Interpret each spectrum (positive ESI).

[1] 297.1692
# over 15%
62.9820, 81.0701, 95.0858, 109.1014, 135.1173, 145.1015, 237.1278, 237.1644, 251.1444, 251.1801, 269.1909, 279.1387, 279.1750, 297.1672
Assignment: Ion formula probably C16H25O5+. Another ion of the same compound would help confirm this. It comes off at 1094 s.

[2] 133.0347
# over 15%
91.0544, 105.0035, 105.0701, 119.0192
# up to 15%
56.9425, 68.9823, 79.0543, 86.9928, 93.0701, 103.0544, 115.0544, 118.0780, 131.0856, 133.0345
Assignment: Probably not a sample metabolite as such: magnesium adduct ion, MgC3H9O4+. This scan alone may not settle the call. (p = 0.81). It comes off at 1081 s.

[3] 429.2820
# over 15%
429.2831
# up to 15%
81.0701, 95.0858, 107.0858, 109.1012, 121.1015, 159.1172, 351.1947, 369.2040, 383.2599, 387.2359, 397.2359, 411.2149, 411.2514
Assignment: Ion formula C21H42NaO7+; adduct and structure open. Another ion of the same compound would help confirm this. It comes off at 1087 s.

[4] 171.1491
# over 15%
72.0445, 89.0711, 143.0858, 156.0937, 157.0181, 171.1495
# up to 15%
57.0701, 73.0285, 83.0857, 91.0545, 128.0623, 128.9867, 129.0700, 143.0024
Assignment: Ion C9H19N2O+, likely [M+H]+ of C9H18N2O; structure open. It comes off at 1089 s.

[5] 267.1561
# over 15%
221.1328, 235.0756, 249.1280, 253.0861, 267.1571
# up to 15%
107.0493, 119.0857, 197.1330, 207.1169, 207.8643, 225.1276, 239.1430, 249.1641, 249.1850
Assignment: No annotation. It comes off at 1087 s.

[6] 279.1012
# over 15%
167.0858 [C13H11+], 195.0806 [C14H11O+ (C4H4O2 lost)], 223.0756 [C15H11O2+ (C3H4O lost)], 251.0704 [C16H11O3+ (C2H4 lost)]
# up to 15%
95.0856, 109.1013, 121.1014, 123.1171, 149.0236 [C8H5O3+], 179.0859 [C14H11+], 205.0654 [C15H9O+ (C3H6O2 lost)], 233.0597 [C16H9O2+ (C2H6O lost)], 233.1327, 261.1851
Assignment: Ion C18H15O3+, likely [M+H]+ of C18H14O3; structure open. (p = 0.81). It comes off at 1096 s.
Chance of each structure: 49% 2-ethoxy-3-phenylnaphthalene-1,4-dione, CCOC1=C(c2ccccc2)C(=O)c2ccccc2C1=O as [M+H]+; 7% 2-ethoxy-6-phenylnaphthalene-1,4-dione, CCOC1=CC(=O)c2cc(-c3ccccc3)ccc2C1=O as [M+H]+; 4% ethyl 2-[3-(2-hydroxyphenyl)prop-2-enoyl]benzoate, CCOC(=O)c1ccccc1C(=O)C=Cc1ccccc1O as [M+H-H2O]+; 3% CCOC1=C(c2ccccc2)C(=O)C(=O)c2ccccc21 as [M+H]+ (in silico); 37% something else

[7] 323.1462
# over 15%
323.1466 [precursor]
# up to 15%
95.0857 [C7H11+], 107.0858 [C8H11+], 109.1014 [C8H13+], 121.1013 [C9H13+], 161.1327 [C12H17+], 185.1331 [C14H17+], 231.1380 [C15H19O2+ (H5NaO4 lost)], 263.1436, 277.1601, 291.1567, 291.1940, 305.1558, 305.2113
Assignment: Ion C15H24NaO6+, likely [M+Na]+ of C15H24O6; structure open. (p = 0.81). It comes off at 1094 s.

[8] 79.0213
# over 15%
61.0109 [C2H5S+ (H2O lost)], 63.9979, 79.0213 [precursor]
# up to 15%
62.0187, 62.9901
Assignment: Best structure, with high confidence: Dimethyl sulfoxide, C[S+](C)[O-] (C2H6OS, [M+H]+). (p = 0.90). It comes off at 1079 s.
Chance of each structure for C2H6OS [M+H]+: 90% Dimethyl sulfoxide, C[S+](C)[O-]; 10% something else

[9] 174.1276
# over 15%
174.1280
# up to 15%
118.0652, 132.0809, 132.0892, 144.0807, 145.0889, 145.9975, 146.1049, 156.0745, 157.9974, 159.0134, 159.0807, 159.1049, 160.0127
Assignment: Ion C12H16N+, likely [M+H]+ of C12H15N; structure open. It comes off at 1085 s.

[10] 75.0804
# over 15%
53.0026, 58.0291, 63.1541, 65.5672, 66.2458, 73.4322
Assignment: Ion C4H11O+, likely [M+H]+ of C4H10O; structure open. It comes off at 1094 s.

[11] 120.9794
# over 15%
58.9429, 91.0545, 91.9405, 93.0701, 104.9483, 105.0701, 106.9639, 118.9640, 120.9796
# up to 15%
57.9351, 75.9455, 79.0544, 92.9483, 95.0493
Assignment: Reads as inorganic or metal-containing ion. (p = 0.80). It comes off at 1095 s.

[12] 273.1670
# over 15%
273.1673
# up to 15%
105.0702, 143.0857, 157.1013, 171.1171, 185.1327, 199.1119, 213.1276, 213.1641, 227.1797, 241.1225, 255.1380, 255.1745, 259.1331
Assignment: By mass alone: 171.1171 C13H15+, 157.1013 C12H13+, 143.0857 C11H11+, 105.0702 C8H9+. It comes off at 1083 s.

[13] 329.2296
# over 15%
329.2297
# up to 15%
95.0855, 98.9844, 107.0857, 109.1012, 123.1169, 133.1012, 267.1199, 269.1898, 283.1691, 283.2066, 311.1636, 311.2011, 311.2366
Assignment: Ion formula probably C16H34NaO5+. Another ion of the same compound would help confirm this. It comes off at 1089 s.

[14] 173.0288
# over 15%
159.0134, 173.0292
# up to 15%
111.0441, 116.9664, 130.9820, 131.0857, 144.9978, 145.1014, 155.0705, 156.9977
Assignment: No confident match or formula. It comes off at 1093 s.

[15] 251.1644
# over 15%
95.0859 [C7H11+], 98.9844, 131.0857 [C10H11+], 132.0891, 191.1432 [C13H19O+ (C2H4O2 lost)], 233.1540 [C15H21O2+ (H2O lost)], 251.1637 [precursor]
# up to 15%
121.1016 [C9H13+], 173.1327 [C13H17+ (C2H6O3 lost)], 195.1171, 205.1591 [C14H21O+ (CH2O2 lost)], 209.1332, 219.0477, 233.1903
Assignment: Ion formula C15H23O3+; adduct and structure open. (p = 0.99). It comes off at 1078 s.

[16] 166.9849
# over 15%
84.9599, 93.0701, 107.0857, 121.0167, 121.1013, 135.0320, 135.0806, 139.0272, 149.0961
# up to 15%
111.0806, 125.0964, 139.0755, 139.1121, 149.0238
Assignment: Reads as inorganic or metal-containing ion. This scan alone may not settle the call. (p = 0.78). It comes off at 1091 s.

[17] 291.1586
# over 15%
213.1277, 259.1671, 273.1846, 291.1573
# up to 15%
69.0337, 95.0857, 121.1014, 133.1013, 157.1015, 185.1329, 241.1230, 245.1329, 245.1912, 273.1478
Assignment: Losses from the precursor: H2O to 273.1478. By mass alone: 157.1015 C12H13+, 133.1013 C10H13+, 121.1014 C9H13+, 95.0857 C7H11+, 69.0337 C4H5O+. It comes off at 1083 s.

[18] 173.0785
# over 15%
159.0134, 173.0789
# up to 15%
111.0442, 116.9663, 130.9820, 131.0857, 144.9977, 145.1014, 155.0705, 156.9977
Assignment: Ion formula probably C6H14NaO4+. Another ion of the same compound would help confirm this. It comes off at 1096 s.

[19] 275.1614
# over 15%
275.1622 [precursor]
# up to 15%
109.1013 [C8H13+], 121.1012 [C9H13+], 173.1331 [C13H17+], 187.1485 [C14H19+ (CH5NaO3 lost)], 215.1435 [C15H19O+ (H5NaO2 lost)], 215.1799, 227.2565, 229.1592, 229.1956, 243.1387, 257.1533, 257.1902, 261.1487
Assignment: Ion formula probably C15H24NaO3+. Another ion of the same compound would help confirm this. (p = 0.73). It comes off at 1081 s.

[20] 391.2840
# over 15%
71.0857 [C5H11+], 95.0859 [C7H11+], 109.1015 [C8H13+], 119.0859 [C9H11+], 121.1014 [C9H13+], 123.1172 [C9H15+], 133.1018 [C10H13+], 135.1173 [C10H15+], 149.0236 [C8H5O3+], 149.1329 [C11H17+], 347.2206 [C21H31O4+ (C3H8 lost)], 359.2199, 373.1995, 373.2364
Assignment: Ion formula probably C24H39O4+. (p = 0.63). It comes off at 1083 s.

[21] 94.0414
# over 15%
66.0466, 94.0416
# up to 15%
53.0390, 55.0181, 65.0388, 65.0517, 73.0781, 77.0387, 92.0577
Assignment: Losses from the precursor: CO to 66.0466. By mass alone: 77.0387 C6H5+, 65.0388 C5H5+, 53.0390 C4H5+. It comes off at 1095 s.

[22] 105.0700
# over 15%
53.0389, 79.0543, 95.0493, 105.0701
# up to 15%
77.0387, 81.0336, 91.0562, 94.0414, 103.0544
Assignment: Ion formula C8H9+; adduct and structure open. It comes off at 1084 s.

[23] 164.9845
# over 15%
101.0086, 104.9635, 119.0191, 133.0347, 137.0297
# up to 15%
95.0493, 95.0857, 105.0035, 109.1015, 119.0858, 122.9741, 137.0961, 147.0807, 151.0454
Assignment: Losses from the precursor: C2H4O2 to 104.9635. It comes off at 1094 s.

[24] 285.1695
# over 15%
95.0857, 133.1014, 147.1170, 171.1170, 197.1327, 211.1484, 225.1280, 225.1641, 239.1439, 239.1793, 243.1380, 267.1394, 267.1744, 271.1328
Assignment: Ion formula probably C15H25O5+. The call may need more than this one scan. It comes off at 1079 s.

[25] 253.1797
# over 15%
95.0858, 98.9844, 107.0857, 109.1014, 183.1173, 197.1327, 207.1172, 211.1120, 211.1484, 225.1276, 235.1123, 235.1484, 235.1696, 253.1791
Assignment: Ion formula probably C15H25O3+. It comes off at 1088 s.

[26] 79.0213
# over 15%
61.0108 [C2H5S+ (H2O lost)], 63.9979, 79.0213 [precursor]
# up to 15%
62.0187, 62.9901
Assignment: Best structure, with high confidence: Dimethyl sulfoxide, C[S+](C)[O-] (C2H6OS, [M+H]+). (p = 0.90). It comes off at 1090 s.
Chance of each structure for C2H6OS [M+H]+: 90% Dimethyl sulfoxide, C[S+](C)[O-]; 10% something else

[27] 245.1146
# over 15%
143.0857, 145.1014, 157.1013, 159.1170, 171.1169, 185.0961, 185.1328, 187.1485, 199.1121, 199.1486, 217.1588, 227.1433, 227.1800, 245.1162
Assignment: Ion formula probably C10H17N2O5+. The call may need more than this one scan. It comes off at 1082 s.

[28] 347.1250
# over 15%
81.0701 [C6H9+], 95.0858 [C7H11+], 107.0858 [C8H11+], 109.1014 [C8H13+], 315.1943, 329.1569, 329.1752, 329.2100, 347.1276 [precursor]
# up to 15%
119.0858 [C9H11+], 121.1015 [C9H13+], 301.1806, 311.2011, 329.2485
Assignment: Ion formula C20H20NaO4+; adduct and structure open. Another ion of the same compound would help confirm this. (p = 0.91). It comes off at 1096 s.

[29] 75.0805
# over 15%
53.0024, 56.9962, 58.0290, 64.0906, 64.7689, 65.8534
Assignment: Ion C4H11O+, likely [M+H]+ of C4H10O; structure open. It comes off at 1082 s.

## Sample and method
Mass spectrometer: Q Exactive HF
Run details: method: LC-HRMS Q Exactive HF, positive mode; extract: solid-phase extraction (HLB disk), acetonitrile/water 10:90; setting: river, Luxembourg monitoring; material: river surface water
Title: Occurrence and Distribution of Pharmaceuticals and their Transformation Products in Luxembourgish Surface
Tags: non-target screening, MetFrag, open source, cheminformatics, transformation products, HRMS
